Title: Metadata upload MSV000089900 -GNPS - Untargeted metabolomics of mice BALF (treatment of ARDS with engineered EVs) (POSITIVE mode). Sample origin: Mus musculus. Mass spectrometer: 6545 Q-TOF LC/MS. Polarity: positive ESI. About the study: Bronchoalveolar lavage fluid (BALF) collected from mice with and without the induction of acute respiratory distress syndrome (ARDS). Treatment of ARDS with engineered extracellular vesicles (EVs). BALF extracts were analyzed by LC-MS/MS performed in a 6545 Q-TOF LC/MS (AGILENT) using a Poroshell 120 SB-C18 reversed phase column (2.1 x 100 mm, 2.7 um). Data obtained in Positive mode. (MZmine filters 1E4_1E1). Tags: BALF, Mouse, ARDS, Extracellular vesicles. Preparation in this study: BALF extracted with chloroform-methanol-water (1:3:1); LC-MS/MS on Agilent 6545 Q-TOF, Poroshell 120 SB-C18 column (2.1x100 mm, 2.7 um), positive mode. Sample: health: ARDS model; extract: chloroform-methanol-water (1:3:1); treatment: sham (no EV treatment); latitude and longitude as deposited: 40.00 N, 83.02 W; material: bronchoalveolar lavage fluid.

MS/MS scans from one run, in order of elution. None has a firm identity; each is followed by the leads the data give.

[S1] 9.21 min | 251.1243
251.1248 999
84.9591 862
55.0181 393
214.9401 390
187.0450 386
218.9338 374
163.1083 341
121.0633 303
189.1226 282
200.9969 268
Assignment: Formula: undetermined. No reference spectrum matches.

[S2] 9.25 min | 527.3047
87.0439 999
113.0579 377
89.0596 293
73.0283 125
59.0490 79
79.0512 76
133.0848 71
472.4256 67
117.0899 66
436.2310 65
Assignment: Ion formula probably C24H47O12+.
Possible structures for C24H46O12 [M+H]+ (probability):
C=C(C)C(=O)OCCOCCOCCOCCOCCOCCOCCOCCOCCOCCO 0.07
C#COCCOCCOCCOCCOCCOCCOCCOCCOCCOCCOCCO 0.04
none of these 0.89
Peak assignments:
m/z 59.0490 C3H7O+
m/z 73.0283 C3H5O2+
m/z 87.0439 C4H7O2+
m/z 89.0596 C4H9O2+
m/z 117.0899 C6H13O2+
m/z 133.0848 C6H13O3+

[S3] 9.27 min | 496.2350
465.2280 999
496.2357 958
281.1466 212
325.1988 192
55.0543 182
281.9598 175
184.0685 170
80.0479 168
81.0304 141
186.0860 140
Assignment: Formula: undetermined. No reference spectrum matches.

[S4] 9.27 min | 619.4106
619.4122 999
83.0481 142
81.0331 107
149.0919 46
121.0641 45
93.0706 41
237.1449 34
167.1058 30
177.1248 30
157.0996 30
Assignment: Formula: undetermined. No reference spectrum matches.

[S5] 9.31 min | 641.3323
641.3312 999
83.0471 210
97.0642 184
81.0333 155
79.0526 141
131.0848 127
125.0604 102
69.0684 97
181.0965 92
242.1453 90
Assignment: Formula: undetermined. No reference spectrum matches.

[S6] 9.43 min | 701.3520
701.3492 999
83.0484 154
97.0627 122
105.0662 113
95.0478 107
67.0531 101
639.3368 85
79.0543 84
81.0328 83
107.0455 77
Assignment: Formula: undetermined. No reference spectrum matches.

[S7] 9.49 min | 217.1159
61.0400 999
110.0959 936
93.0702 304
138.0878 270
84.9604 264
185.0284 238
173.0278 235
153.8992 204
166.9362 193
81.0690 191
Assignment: Formula: undetermined. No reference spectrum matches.

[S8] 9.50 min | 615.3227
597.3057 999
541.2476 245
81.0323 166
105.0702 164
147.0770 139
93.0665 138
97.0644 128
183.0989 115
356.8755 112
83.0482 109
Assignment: Formula: undetermined. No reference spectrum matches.

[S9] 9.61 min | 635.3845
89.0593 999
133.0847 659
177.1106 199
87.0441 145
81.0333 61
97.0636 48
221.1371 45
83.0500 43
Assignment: [M+H]+ of C28H58O15, probably HO-PEG14-OH, OCCOCCOCCOCCOCCOCCOCCOCCOCCOCCOCCOCCOCCOCCO. Likely class: Organooxygen compounds.
Possible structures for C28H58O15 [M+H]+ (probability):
HO-PEG14-OH, OCCOCCOCCOCCOCCOCCOCCOCCOCCOCCOCCOCCOCCOCCO 0.80
none of these 0.20
Peak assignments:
m/z 81.0333 C5H5O+
m/z 87.0441 C4H7O2+
m/z 89.0593 C4H9O2+
m/z 97.0636 C6H9O+
m/z 133.0847 C6H13O3+
m/z 177.1106 C8H17O4+
m/z 221.1371 C10H21O5+

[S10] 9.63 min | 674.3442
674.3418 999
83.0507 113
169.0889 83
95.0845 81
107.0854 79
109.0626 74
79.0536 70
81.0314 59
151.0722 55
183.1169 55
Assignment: Formula: undetermined. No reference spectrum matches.

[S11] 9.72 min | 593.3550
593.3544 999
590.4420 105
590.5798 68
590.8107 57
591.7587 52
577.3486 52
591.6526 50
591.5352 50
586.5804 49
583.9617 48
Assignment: Ion formula probably C25H54NO14+. The selected precursor is its M+1 isotope peak.

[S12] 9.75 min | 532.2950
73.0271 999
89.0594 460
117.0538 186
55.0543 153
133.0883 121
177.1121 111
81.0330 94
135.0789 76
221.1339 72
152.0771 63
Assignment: Tentatively O=C(O)CCOCCOCCOCCOCCOCCOCCOCCOCCOCCC(=O)O (C22H42O13, [M+NH4]+).
Possible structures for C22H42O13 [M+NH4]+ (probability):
O=C(O)CCOCCOCCOCCOCCOCCOCCOCCOCCOCCC(=O)O 0.68
none of these 0.32
Peak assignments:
m/z 55.0543 C4H7+
m/z 73.0271 C3H5O2+
m/z 81.0330 C5H5O+
m/z 89.0594 C4H9O2+
m/z 117.0538 C5H9O3+
m/z 135.0789 C9H11O+
m/z 177.1121 C8H17O4+

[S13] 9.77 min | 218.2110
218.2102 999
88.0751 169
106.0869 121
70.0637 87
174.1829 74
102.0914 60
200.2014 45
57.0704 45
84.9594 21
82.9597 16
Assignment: Tentatively 2-[2-hydroxyethyl(octyl)amino]ethanol, CCCCCCCCN(CCO)CCO (C12H27NO2, [M+H]+). Likely class: Organonitrogen compounds.
Possible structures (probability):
2-[2-hydroxyethyl(octyl)amino]ethanol, CCCCCCCCN(CCO)CCO as [M+H]+ 0.58
Dodecanoic acid, CCCCCCCCCCCC(=O)O as [M+NH4]+ 0.07
none of these 0.35
Peak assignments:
m/z 57.0704 C4H9+ (C8H19NO2 lost)
m/z 88.0751 C4H10NO+ (C8H18O lost)
m/z 102.0914 C5H12NO+ (C7H16O lost)
m/z 106.0869 C4H12NO2+ (C8H16 lost)
m/z 200.2014 C12H26NO+ (H2O lost)
m/z 218.2102 C12H28NO2+ (precursor)

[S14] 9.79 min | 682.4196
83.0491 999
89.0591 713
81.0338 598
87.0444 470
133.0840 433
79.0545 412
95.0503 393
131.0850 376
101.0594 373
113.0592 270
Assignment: Ion formula probably C29H64NO16+. This spectrum alone may not be enough to confirm it.
Peak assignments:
m/z 79.0545 C6H7+
m/z 81.0338 C5H5O+
m/z 83.0491 C5H7O+
m/z 87.0444 C4H7O2+
m/z 89.0591 C4H9O2+
m/z 101.0594 C5H9O2+
m/z 113.0592 C6H9O2+
m/z 131.0850 C10H11+

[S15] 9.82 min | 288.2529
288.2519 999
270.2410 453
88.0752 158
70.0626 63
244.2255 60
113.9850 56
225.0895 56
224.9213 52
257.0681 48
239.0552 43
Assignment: Likely formula C16H33NO3 ([M+H]+, ion C16H34NO3+).
Possible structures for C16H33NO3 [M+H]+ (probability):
Lauryl diethanolamide, CCCCCCCCCCCC(=O)N(CCO)CCO 0.07
N-(1,3-dihydroxybutan-2-yl)dodecanamide, CCCCCCCCCCCC(=O)NC(CO)C(C)O 0.05
none of these 0.88
Peak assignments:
m/z 88.0752 C4H10NO+
m/z 244.2255 C14H30NO2+ (C2H4O lost)
m/z 270.2410 C16H32NO2+ (H2O lost)
m/z 288.2519 C16H34NO3+ (precursor)
